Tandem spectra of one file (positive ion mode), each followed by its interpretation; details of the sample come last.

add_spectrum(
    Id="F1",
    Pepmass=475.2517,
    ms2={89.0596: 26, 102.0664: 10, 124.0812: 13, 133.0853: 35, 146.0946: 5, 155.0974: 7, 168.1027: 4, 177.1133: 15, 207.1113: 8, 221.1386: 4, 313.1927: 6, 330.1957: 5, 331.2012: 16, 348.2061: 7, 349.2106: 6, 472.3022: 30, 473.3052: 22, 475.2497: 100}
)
Best ion formula, uncertain: C21H40NaO10+. This ion alone may not settle the call. It comes off at 227 s.

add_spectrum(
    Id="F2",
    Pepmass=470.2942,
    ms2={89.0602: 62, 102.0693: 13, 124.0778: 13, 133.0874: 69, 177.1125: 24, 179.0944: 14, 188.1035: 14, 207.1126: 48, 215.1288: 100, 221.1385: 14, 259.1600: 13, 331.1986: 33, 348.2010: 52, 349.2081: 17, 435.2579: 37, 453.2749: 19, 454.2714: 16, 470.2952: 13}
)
Best ion formula, uncertain: C21H44NO10+. A better scan would help confirm this. It comes off at 227 s.

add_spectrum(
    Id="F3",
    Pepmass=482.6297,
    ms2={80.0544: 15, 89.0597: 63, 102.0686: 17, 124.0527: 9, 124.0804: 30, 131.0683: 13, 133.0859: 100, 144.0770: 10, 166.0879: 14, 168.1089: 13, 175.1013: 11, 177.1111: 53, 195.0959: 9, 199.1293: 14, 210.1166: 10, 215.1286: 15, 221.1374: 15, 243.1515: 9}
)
By mass alone: 133.0859 C6H13O3+, 89.0597 C4H9O2+. It comes off at 228 s.

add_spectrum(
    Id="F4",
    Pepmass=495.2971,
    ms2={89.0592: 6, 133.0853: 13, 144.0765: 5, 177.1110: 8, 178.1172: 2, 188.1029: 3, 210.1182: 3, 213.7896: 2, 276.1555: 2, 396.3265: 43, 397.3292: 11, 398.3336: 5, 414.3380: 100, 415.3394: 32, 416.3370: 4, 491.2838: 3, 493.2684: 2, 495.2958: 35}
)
Best ion formula, uncertain: C28H39N4O4+. The call may need more than this one scan. Some main peaks are unassigned, so the spectrum may be mixed. It comes off at 228 s.

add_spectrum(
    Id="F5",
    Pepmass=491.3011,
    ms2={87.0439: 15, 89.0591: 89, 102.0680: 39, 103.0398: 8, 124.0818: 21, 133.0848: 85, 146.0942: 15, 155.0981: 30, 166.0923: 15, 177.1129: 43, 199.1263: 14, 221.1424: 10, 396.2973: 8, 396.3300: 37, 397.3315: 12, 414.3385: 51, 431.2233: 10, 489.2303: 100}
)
Best ion formula, uncertain: C28H43O7+. A better scan would help confirm this. It comes off at 229 s.

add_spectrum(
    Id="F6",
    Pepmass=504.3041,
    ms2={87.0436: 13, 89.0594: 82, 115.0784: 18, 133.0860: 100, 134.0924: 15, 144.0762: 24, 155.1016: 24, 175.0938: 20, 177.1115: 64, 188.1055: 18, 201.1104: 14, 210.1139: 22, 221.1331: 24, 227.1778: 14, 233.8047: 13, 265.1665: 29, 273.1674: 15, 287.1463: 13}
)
By mass alone: 144.0762 C5H10N3O2+, 133.0860 C6H13O3+, 89.0594 C4H9O2+, 87.0436 C4H7O2+. It comes off at 229 s.

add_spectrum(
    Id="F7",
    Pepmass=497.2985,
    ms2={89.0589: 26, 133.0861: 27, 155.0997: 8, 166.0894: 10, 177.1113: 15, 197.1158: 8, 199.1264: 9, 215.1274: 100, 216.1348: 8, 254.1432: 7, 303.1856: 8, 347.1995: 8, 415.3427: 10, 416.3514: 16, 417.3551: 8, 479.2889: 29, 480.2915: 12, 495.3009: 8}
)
Losses from the precursor: H2O to 479.2889. By mass alone: 133.0861 C6H13O3+. It comes off at 230 s.

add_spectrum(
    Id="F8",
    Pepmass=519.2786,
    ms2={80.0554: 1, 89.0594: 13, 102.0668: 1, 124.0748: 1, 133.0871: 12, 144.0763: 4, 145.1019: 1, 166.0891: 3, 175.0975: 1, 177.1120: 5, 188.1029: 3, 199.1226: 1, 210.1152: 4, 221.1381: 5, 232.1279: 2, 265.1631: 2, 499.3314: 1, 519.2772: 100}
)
Best ion formula, uncertain: C25H43O11+. A better scan would help confirm this. It comes off at 231 s.

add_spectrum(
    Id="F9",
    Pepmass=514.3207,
    ms2={87.0453: 10, 89.0595: (43, "C4H9O2+"), 133.0845: 49, 144.0781: 11, 146.0941: 20, 155.1002: 11, 166.0894: 18, 177.1123: (36, "C8H17O4+"), 188.1067: (10, "C12H14NO+"), 190.1189: 9, 199.1242: 9, 215.1274: (100, "C11H19O4+"), 216.1328: 9, 254.1408: 9, 259.1523: 16, 479.2830: (29, "C23H43O10+ (loss of H2O + NH3)"), 497.2973: 34, 514.3223: (15, "C23H48NO11+ (precursor)")}
)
Likely formula C23H44O11 ([M+NH4]+, ion C23H48NO11+). (p = 0.88). It comes off at 231 s.
Structure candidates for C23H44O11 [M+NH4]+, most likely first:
- O=C(O)CCCCCCCC(=O)OCCOCCOCCOCCOCCOCCOCCO (in silico): 0.18
- something else: 0.82

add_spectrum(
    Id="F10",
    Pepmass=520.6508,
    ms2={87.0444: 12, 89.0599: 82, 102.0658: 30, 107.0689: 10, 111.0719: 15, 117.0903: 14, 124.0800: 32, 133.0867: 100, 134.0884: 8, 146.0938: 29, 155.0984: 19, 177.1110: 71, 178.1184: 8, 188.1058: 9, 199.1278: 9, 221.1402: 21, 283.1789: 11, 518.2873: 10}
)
By mass alone: 102.0658 C3H8N3O+, 89.0599 C4H9O2+, 87.0444 C4H7O2+. It comes off at 232 s.

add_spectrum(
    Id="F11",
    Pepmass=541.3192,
    ms2={89.0586: 17, 97.1016: (5, "C7H13+"), 133.0867: (18, "C6H13O3+"), 144.0788: 8, 166.0880: 11, 177.1105: 17, 197.1206: 4, 215.1273: (100, "C11H19O4+"), 216.1306: 14, 217.1291: 5, 221.1402: 10, 259.1541: (6, "C13H23O5+"), 303.1778: 7, 304.1805: 5, 347.2072: (11, "C17H31O7+"), 523.3132: 30, 524.3075: 8, 541.3237: (12, "C25H49O12+ (precursor)")}
)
Best ion formula, uncertain: C25H49O12+. A better scan would help confirm this. (p = 0.72). It comes off at 232 s.
Structure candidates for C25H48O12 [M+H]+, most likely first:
- C#CCOCCOCCOCCOCCOCCOCCOCCOCCOCCOCCOCCO: 0.12
- C=C(C)C(=O)OC(C)COCCOCCOCCOCCOCCOCCOCCOCCOCCO: 0.03
- something else: 0.85

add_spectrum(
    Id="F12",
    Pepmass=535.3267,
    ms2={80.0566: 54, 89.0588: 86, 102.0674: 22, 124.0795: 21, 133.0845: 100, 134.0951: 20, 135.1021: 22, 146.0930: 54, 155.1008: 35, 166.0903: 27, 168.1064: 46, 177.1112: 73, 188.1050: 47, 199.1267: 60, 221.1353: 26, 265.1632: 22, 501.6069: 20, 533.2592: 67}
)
Best ion formula, uncertain: C30H47O8+. Some main peaks are unassigned, so the spectrum may be mixed. It comes off at 234 s.

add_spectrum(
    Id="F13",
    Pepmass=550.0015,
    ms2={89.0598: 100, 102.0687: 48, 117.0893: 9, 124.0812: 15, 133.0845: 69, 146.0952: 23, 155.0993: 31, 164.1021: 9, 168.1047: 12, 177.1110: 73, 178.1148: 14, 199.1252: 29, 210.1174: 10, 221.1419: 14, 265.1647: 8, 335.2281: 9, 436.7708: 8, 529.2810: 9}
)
By mass alone: 89.0598 C4H9O2+. It comes off at 234 s.

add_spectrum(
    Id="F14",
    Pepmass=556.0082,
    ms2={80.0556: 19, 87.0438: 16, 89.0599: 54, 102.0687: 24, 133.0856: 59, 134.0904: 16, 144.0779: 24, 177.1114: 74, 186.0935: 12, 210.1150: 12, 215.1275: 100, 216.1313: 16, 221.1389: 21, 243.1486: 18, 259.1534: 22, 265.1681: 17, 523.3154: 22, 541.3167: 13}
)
By mass alone: 133.0856 C6H13O3+, 89.0599 C4H9O2+, 87.0438 C4H7O2+. It comes off at 235 s.

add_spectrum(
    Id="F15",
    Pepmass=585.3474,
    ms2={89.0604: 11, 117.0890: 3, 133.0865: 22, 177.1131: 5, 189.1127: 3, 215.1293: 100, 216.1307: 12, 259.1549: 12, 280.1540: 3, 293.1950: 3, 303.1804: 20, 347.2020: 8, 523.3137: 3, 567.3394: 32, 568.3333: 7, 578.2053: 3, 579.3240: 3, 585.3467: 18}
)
Best ion formula, uncertain: C27H53O13+. A better scan would help confirm this. It comes off at 235 s.

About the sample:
Sample origin: Homo sapiens
MS platform: maXis
Study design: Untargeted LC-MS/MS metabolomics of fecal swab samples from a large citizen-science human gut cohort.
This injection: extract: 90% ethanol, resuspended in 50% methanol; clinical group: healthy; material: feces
Study: AmericanGut3K dataset
Keywords: Fecal
Accession: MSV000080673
